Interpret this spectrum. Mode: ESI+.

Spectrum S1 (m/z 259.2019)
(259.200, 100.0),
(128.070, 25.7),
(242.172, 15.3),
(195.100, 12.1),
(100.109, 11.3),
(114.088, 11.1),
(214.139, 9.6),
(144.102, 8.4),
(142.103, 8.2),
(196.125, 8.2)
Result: Best ion formula, uncertain: C13H27N2O3+. Elutes at 54 s.

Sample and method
Organism or sample type: Homo sapiens
MS platform: maXis
Preparation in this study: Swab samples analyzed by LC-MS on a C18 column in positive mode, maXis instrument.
Method: C18 column, positive mode, maXis
Material: swab, mouth
Dataset: Surferbiome London
